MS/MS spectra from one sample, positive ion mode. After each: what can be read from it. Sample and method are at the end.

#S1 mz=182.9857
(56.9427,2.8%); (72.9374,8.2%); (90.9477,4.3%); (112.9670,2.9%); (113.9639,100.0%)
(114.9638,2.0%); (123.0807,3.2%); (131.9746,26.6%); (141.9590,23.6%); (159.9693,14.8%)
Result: Reads as inorganic or metal-containing ion. Retention time: 3.7 min.

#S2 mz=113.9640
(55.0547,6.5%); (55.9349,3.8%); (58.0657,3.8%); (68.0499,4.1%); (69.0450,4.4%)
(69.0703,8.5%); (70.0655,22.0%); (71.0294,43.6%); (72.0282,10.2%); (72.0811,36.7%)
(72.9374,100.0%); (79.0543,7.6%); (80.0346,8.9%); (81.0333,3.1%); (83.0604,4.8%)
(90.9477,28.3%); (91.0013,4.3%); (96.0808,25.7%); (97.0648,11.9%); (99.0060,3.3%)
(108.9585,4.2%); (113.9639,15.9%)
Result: Probably not a sample metabolite as such: iron adduct ion, FeC2H4NO+. This scan alone may not settle the call. Retention time: 3.7 min.

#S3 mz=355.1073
(73.0720,5.7%); (80.9481,8.3%); (85.0525,5.9%); (90.9767,62.7%); (96.0719,6.5%)
(140.0094,6.2%) C4H2N3O3+; (220.9347,28.5%); (243.0879,15.7%) C12H11N4O2+; (244.0956,23.1%) C12H12N4O2+•; (245.0988,7.2%)
(246.1509,6.5%); (257.1036,20.1%) C13H13N4O2+ loss of CH6O3S; (259.1191,99.4%) C13H15N4O2+ loss of CH4O3S; (260.1227,18.3%); (288.9215,13.5%)
(305.0706,100.0%) C13H13N4O3S+ loss of CH6O2; (306.0737,20.4%); (308.9014,9.1%); (309.8982,8.3%); (313.7558,6.6%)
(323.0808,11.3%) C13H15N4O4S+ loss of CH4O
Result: Ion C14H19N4O5S+, likely [M+H]+ of C14H18N4O5S; structure open. This scan alone may not settle the call. Retention time: 3.7 min.

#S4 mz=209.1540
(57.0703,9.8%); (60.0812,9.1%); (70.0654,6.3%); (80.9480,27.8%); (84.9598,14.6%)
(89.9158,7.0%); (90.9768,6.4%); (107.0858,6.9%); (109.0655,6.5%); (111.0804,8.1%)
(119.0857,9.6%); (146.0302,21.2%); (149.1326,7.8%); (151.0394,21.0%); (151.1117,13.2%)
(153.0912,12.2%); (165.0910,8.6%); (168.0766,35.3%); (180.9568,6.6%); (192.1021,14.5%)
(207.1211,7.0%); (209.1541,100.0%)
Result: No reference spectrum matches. No formula scored well. Mass differences fit C4H8 to 153.0912, C2H4O2 to 149.1326. By mass alone: 151.1117 C10H15O+, 149.1326 C11H17+, 119.0857 C9H11+, 111.0804 C7H11O+, 109.0655 C7H9O+, 107.0858 C8H11+, 60.0812 C3H10N+, 57.0703 C4H9+. Retention time: 3.7 min.

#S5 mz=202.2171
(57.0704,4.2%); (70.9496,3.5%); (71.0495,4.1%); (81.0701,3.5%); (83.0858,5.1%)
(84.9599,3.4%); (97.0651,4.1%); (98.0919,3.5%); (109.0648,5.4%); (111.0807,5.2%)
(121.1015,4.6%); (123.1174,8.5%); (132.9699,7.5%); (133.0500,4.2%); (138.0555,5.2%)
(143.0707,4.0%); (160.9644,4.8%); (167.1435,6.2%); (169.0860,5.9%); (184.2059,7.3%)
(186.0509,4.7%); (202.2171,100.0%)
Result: Composition C12H28NO+; not identified further. This scan alone may not settle the call. Retention time: 3.8 min.

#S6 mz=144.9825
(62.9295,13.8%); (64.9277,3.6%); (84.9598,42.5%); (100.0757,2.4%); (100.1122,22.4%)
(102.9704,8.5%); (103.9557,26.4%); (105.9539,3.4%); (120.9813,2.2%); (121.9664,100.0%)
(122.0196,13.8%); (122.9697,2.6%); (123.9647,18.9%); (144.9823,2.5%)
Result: Reads as inorganic or metal-containing ion. Retention time: 3.8 min.

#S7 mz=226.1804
(55.0547,11.6%) C4H7+; (57.0704,11.6%) C4H9+; (67.0546,10.2%) C5H7+; (69.0702,17.5%) C5H9+; (81.0701,28.3%) C6H9+
(83.0857,31.6%) C6H11+; (90.9767,100.0%); (93.0700,15.3%) C7H9+; (95.0856,24.6%) C7H11+; (97.0649,10.7%) C6H9O+
(97.1014,20.7%) C7H13+; (107.0856,28.4%) C8H11+; (109.1014,14.4%) C8H13+; (121.1015,21.9%) C9H13+; (149.1328,15.2%) C11H17+ loss of C2H7NO2
(163.1481,29.6%) C12H19+ loss of CH5NO2; (180.1750,66.7%) C12H22N+ loss of CH2O2; (181.1592,12.1%) C12H21O+ loss of CH3NO; (198.1858,11.0%) C12H24NO+ loss of CO; (208.1701,17.8%) C13H22NO+ loss of H2O
(209.1539,12.1%) C13H21O2+ loss of NH3; (226.1803,97.2%) C13H24NO2+ precursor
Result: Ion formula probably C13H24NO2+. Retention time: 3.8 min.

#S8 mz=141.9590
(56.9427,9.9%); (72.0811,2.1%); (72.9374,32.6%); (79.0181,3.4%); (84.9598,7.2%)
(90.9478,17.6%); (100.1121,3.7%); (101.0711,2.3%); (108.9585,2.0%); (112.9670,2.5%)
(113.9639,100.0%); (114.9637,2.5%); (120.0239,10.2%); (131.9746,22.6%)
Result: Reads as inorganic or metal-containing ion. Retention time: 3.8 min.

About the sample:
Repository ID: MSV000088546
